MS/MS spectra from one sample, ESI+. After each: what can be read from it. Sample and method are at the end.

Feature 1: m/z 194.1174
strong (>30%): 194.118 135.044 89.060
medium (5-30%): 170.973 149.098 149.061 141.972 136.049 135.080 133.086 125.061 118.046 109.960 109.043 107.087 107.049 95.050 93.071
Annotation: The ion is C11H16NO2+. Observed at 56 s.

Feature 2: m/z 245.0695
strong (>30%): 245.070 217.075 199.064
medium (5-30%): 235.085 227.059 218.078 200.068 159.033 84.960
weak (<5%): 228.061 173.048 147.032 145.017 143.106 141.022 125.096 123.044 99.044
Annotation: Reads as metal adduct ion. Estimated probability 0.85. Observed at 56 s.

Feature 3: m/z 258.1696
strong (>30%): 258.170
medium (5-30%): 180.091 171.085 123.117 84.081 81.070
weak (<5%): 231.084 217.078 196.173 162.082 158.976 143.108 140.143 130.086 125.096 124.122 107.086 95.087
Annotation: Tentative composition C13H24NO4+. Estimated probability 0.59. Observed at 57 s.
Peak formulas, by exact mass: 81.070 C6H9+ (loss of C7H15NO4); 84.081 C5H10N+ (loss of C8H14O4); 107.086 C8H11+ (loss of C5H13NO4); 123.117 C9H15+ (loss of C4H9NO4); 130.086 C6H12NO2+ (loss of C7H12O2); 140.143 C9H18N+ (loss of C4H6O4); 258.170 C13H24NO4+ precursor

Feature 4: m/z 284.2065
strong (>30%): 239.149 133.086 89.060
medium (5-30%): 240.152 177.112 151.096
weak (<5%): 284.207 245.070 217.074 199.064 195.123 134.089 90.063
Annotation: [M+NH4]+ of C12H26O6; best candidate, uncertain: 3,6,9,12,15-Pentaoxaheptadecan-1-ol, CCOCCOCCOCCOCCOCCO. Class: Organooxygen compounds. Estimated probability 0.55. Observed at 58 s.
Ranked candidates for C12H26O6 [M+NH4]+: 3,6,9,12,15-Pentaoxaheptadecan-1-ol, CCOCCOCCOCCOCCOCCO (55%); none of these (45%)
Peak formulas, by exact mass: 89.060 C4H9O2+ (loss of C8H21NO4); 133.086 C6H13O3+ (loss of C6H17NO3); 151.096 C6H15O4+ (loss of C6H15NO2); 239.149 C10H23O6+ (loss of C2H7N); 284.207 C12H30NO6+ precursor

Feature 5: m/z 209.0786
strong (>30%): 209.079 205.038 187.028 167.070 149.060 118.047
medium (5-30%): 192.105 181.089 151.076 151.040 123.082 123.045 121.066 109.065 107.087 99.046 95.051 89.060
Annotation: Tentative composition C9H14NaO4+. This scan alone may not settle the call. Much of the strong signal is not assigned to this ion. Observed at 58 s.

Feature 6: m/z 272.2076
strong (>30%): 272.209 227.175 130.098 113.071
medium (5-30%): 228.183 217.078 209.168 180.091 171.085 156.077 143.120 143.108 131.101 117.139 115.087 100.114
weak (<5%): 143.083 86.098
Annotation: Tentative composition C12H26N5O2+. Estimated probability 0.65. Observed at 58 s.
Peak formulas, by exact mass: 113.071 C5H9N2O+ (loss of C7H17N3O); 115.087 C5H11N2O+ (loss of C7H15N3O); 117.139 C6H17N2+ (loss of C6H9N3O2); 130.098 C5H12N3O+ (loss of C7H14N2O); 156.077 C6H10N3O2+ (loss of C6H16N2); 228.183 C10H22N5O+ (loss of C2H4O); 272.209 C12H26N5O2+ precursor

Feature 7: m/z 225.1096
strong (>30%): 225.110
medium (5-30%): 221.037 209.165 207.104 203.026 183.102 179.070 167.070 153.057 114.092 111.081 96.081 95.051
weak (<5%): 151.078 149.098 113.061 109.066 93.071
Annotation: Tentative composition C10H18NaO4+. Observed at 59 s.

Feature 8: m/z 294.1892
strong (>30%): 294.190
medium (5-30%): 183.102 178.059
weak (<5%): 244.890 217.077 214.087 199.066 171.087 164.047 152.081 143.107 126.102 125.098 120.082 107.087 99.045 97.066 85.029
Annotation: Formula: undetermined. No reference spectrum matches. Observed at 59 s.

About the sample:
Organism or sample type: Homo sapiens
Acquired on: Q Exactive
Study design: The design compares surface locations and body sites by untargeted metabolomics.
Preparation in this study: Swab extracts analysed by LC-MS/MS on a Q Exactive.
This injection: material: skin swab
Project: MS Human habitat Group 3
Accession: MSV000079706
